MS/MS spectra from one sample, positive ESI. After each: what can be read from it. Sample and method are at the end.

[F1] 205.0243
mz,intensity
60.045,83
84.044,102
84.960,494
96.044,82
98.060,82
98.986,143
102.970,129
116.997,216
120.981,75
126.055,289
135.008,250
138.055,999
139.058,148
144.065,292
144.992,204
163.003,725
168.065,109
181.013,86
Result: Reads as calcium adduct ion (CaC3H9N4O4+). Confidence 0.82. RT = 4.4 min

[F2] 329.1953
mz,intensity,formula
81.070,242,C6H9+
84.044,168,
85.028,552,C4H5O2+
93.070,197,C7H9+
95.085,190,C7H11+
119.085,193,C9H11+
121.101,165,C9H13+
130.050,438,
131.086,203,C10H11+
133.101,167,C10H13+
145.101,218,C11H13+
211.148,262,C16H19+
229.158,279,C16H21O+
239.142,163,
247.169,311,C16H23O2+ (CH6O4 lost)
257.153,613,C17H21O2+ (H8O4 lost)
275.164,999,C17H23O3+ (3 H2O lost)
293.174,488,C17H25O4+ (2 H2O lost)
Result: Likely formula C17H28O6 ([M+H]+, ion C17H29O6+). Confidence 0.77. RT = 4.4 min

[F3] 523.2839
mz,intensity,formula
67.055,240,C5H7+
69.070,225,C5H9+
81.070,377,C6H9+
83.086,208,C6H11+
93.070,178,C7H9+
95.086,374,C7H11+
107.085,160,C8H11+
109.101,331,C8H13+
121.101,357,C9H13+
123.117,286,C9H15+
135.117,330,C10H15+
143.070,217,C7H11O3+
149.132,156,C11H17+
205.195,410,C15H25+
215.180,285,C16H23+
233.190,462,C16H25O+
251.200,999,C16H27O2+
269.211,430,C16H29O3+
Result: Likely formula C23H39NO11 ([M+NH4]+, ion C23H43N2O11+). Confidence 0.77. RT = 4.4 min

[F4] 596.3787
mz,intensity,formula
81.070,21,
84.044,111,C4H6NO+
96.044,25,
98.060,45,C5H8NO+
126.055,468,C6H8NO2+
135.117,38,
138.055,999,C7H8NO2+
139.058,30,
144.065,210,C6H10NO3+
147.117,31,
161.132,29,
168.065,371,C8H10NO3+
186.076,380,C8H12NO4+
204.087,876,C8H14NO5+
205.090,31,
222.097,46,C8H16NO6+
357.279,58,C24H37O2+
Result: Tentatively CC(=O)NC1C(OC2CC3C4CCC(C(C)CCC(=O)O)C4(C)CCC3C3(C)CCC(O)CC23)OC(CO)C(O)C1O or a related isomer (C32H53NO9, [M+H]+). Confidence 0.52. RT = 4.4 min.
Chance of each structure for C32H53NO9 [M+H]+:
- CC(=O)NC1C(OC2CC3C4CCC(C(C)CCC(=O)O)C4(C)CCC3C3(C)CCC(O)CC23)OC(CO)C(O)C1O (11%)
- CC(=O)NC1C(OC2CCC3(C)C(C2)CC(O)C2C3CCC3(C)C(C(C)CCC(=O)O)CCC23)OC(CO)C(O)C1O (8%)
- CC(=O)NC1C(OC2CC3CC(O)CCC3(C)C3CCC4(C)C(C(C)CCC(=O)O)CCC4C23)OC(CO)C(O)C1O (5%)
- CC(=O)NC1C(OC2CCC3(C)C(CCC4C3CC(O)C3(C)C(C(C)CCC(=O)O)CCC43)C2)OC(CO)C(O)C1O (5%)
- CC(=O)NC1C(OC2CCC3(C)C(C2)C(O)CC2C4CCC(C(C)CCC(=O)O)C4(C)CCC23)OC(CO)C(O)C1O (4%)
- not listed (67%)

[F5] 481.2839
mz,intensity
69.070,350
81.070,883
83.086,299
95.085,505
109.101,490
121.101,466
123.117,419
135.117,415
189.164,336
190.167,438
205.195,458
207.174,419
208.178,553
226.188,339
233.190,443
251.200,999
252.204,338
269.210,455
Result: Best ion formula, uncertain: C22H42NO10+. What was isolated is the M+1 isotope of that ion. Confidence 0.55. RT = 4.4 min

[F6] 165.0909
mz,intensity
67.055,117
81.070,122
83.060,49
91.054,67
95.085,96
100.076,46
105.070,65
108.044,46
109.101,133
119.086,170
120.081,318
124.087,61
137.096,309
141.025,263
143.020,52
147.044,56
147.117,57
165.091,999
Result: Precursor loses CO to 137.096, CH2O2 to 119.086, C2H4O2 to 105.070. Fragments with one fitting formula: 137.096 C9H13O+, 124.087 C6H10N3+, 120.081 C8H10N+, 119.086 C9H11+, 109.101 C8H13+, 105.070 C8H9+, 95.085 C7H11+, 91.054 C7H7+, 81.070 C6H9+, 67.055 C5H7+. Possible markers: 120.081 (phenylalanine immonium), 91.054 (benzyl or tropylium). No confident formula. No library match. RT = 4.4 min

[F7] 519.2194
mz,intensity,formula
61.040,306,
69.070,76,C5H9+
81.070,93,C6H9+
85.029,251,C4H5O2+
95.085,88,C7H11+
109.101,84,C8H13+
114.066,128,
133.101,85,C10H13+
141.018,102,C6H5O4+
165.091,73,C10H13O2+
187.149,79,C14H19+
247.169,217,C16H23O2+
343.187,999,C19H28NaO4+
344.193,82,
356.116,256,
389.247,103,
436.074,91,
519.218,377,C25H36NaO10+ (precursor)
Result: Best ion formula, uncertain: C25H36NaO10+. Confidence 0.79. RT = 4.4 min

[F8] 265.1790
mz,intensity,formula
67.055,206,C5H7+
81.070,336,C6H9+
93.070,250,C7H9+
95.085,310,C7H11+
105.070,201,C8H9+
109.101,340,C8H13+
121.101,211,C9H13+
130.050,612,
144.992,354,
145.101,279,C11H13+
151.075,861,C9H11O2+
159.117,208,C12H15+
163.002,999,
187.148,273,C14H19+ (C2H6O3 lost)
219.174,278,C15H23O+ (CH2O2 lost)
229.159,288,C16H21O+ (2 H2O lost)
247.169,828,C16H23O2+ (H2O lost)
265.179,406,C16H25O3+ (precursor)
Result: The ion is C16H25O3+. Confidence 0.94. RT = 4.4 min

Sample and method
Species: Homo sapiens
Instrument: Q Exactive
Study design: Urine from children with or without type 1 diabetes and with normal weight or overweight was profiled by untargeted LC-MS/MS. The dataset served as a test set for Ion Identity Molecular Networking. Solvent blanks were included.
Material: urine
Method: C18 RP-UHPLC, positive mode, Q Exactive
Clinical group: no diabetes, overweight
Title: IIN - Seed Urine Data
